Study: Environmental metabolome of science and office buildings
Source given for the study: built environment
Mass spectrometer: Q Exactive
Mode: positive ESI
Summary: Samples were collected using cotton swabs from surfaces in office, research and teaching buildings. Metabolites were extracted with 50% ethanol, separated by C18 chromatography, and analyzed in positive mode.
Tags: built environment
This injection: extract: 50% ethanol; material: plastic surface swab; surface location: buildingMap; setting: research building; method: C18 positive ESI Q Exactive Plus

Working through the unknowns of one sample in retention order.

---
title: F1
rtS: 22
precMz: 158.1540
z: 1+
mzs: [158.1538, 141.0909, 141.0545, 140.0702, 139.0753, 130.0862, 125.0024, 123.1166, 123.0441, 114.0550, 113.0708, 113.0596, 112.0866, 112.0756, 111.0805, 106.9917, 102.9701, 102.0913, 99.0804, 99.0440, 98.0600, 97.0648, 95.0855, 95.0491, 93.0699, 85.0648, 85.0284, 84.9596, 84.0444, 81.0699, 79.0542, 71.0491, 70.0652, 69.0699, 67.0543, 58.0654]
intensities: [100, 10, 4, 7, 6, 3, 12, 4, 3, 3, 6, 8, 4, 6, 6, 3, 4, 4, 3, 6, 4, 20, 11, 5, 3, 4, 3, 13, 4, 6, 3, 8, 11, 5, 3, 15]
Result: Ion C9H20NO+, likely [M+H]+ of C9H19NO; structure open.

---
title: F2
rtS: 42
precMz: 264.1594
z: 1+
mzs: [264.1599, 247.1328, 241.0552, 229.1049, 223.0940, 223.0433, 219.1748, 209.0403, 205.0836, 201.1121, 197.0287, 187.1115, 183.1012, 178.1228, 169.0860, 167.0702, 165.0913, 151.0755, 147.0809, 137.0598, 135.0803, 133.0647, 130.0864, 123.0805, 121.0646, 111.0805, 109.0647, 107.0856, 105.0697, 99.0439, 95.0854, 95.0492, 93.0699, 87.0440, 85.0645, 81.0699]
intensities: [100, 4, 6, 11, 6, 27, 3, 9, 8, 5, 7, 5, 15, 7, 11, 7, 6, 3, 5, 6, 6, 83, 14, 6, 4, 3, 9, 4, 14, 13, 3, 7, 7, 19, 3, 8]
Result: Ion C15H22NO3+, likely [M+H]+ of C15H21NO3; structure open.
Peak assignments: 264.1599 C15H22NO3+ precursor | 247.1328 C15H19O3+ (NH3 lost) | 187.1115 C13H15O+ (C2H7NO2 lost) | 183.1012 C10H15O3+ (C5H7N lost) | 178.1228 C11H16NO+ (C4H6O2 lost) | 169.0860 C9H13O3+ (C6H9N lost) | 167.0702 C9H11O3+ (C6H11N lost) | 165.0913 C10H13O2+ (C5H9NO lost) | 151.0755 C9H11O2+ | 147.0809 C10H11O+ | 137.0598 C8H9O2+ | 135.0803 C9H11O+ | 133.0647 C9H9O+ | 130.0864 C6H12NO2+ | 123.0805 C8H11O+ | 121.0646 C8H9O+ | 109.0647 C7H9O+ | 107.0856 C8H11+ | 105.0697 C8H9+ | 99.0439 C5H7O2+ | 95.0492 C6H7O+ | 93.0699 C7H9+ | 87.0440 C4H7O2+ | 85.0645 C5H9O+ | 81.0699 C6H9+

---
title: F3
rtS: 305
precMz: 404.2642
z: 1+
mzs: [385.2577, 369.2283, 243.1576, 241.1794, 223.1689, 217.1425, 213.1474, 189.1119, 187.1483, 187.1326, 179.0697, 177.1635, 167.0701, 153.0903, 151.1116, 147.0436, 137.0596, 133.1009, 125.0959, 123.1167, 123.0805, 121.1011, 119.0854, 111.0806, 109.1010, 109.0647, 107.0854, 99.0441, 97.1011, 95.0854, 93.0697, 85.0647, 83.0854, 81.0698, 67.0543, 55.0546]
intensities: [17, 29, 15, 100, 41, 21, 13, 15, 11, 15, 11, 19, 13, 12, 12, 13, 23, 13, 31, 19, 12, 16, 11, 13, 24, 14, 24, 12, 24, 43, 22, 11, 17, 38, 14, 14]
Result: Best ion formula, uncertain: C20H38NO7+.
Peak assignments: 241.1794 C14H25O3+ | 223.1689 C14H23O2+ | 217.1425 C11H21O4+ | 213.1474 C12H21O3+ | 189.1119 C9H17O4+ | 187.1483 C14H19+ | 187.1326 C10H19O3+ | 179.0697 C10H11O3+ | 177.1635 C13H21+ | 167.0701 C9H11O3+ | 153.0903 C9H13O2+ | 151.1116 C10H15O+ | 147.0436 C9H7O2+ | 137.0596 C8H9O2+ | 133.1009 C10H13+ | 123.1167 C9H15+ | 123.0805 C8H11O+ | 121.1011 C9H13+ | 119.0854 C9H11+ | 111.0806 C7H11O+ | 109.1010 C8H13+ | 109.0647 C7H9O+ | 107.0854 C8H11+ | 99.0441 C5H7O2+ | 97.1011 C7H13+ | 95.0854 C7H11+ | 93.0697 C7H9+ | 85.0647 C5H9O+ | 83.0854 C6H11+ | 81.0698 C6H9+ | 67.0543 C5H7+ | 55.0546 C4H7+

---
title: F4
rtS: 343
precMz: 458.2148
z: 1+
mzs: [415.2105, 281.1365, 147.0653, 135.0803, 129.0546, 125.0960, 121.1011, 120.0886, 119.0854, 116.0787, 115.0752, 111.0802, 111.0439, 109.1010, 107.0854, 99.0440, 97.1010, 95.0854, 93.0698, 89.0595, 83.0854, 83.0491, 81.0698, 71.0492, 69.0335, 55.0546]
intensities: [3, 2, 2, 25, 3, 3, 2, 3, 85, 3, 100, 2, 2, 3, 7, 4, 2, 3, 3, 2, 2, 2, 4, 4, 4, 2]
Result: By mass alone: 135.0803 C9H11O+, 119.0854 C9H11+, 115.0752 C6H11O2+, 107.0854 C8H11+. Tentative formulas, best first: C23H33NNaO7+ (score 0.25, explains 90%).

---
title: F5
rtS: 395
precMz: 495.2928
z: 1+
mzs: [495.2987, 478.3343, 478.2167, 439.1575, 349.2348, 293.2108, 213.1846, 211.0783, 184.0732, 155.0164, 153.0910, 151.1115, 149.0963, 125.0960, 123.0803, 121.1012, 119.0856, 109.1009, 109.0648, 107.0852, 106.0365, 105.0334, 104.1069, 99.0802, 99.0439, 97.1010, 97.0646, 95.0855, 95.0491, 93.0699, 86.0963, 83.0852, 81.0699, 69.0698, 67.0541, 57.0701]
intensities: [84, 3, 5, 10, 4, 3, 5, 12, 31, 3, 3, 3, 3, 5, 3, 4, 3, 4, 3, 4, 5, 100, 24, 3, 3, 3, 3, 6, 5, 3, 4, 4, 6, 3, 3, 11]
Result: By mass alone: 104.1069 C5H14NO+, 95.0855 C7H11+, 95.0491 C6H7O+, 81.0699 C6H9+, 57.0701 C4H9+.

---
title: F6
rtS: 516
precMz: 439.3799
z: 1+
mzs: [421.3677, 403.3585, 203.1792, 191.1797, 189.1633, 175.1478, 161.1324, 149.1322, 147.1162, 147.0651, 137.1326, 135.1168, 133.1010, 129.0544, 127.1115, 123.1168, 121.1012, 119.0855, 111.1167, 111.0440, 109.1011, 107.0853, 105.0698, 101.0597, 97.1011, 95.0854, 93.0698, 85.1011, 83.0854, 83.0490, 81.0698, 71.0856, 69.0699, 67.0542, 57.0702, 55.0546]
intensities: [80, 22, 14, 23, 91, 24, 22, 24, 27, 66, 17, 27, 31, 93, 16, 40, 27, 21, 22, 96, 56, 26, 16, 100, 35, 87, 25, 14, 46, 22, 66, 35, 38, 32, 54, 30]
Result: Neutral losses: 2 H2O to 403.3585. By mass alone: 161.1324 C12H17+, 149.1322 C11H17+, 147.1162 C11H15+, 147.0651 C6H11O4+, 137.1326 C10H17+, 135.1168 C10H15+, 133.1010 C10H13+, 129.0544 C6H9O3+, 127.1115 C8H15O+, 123.1168 C9H15+, 121.1012 C9H13+, 119.0855 C9H11+, 111.1167 C8H15+, 111.0440 C6H7O2+, 109.1011 C8H13+, 107.0853 C8H11+, 105.0698 C8H9+, 101.0597 C5H9O2+, 97.1011 C7H13+, 95.0854 C7H11+, 93.0698 C7H9+, 85.1011 C6H13+, 83.0854 C6H11+, 83.0490 C5H7O+, 81.0698 C6H9+, 71.0856 C5H11+, 69.0699 C5H9+, 67.0542 C5H7+, 57.0702 C4H9+, 55.0546 C4H7+.
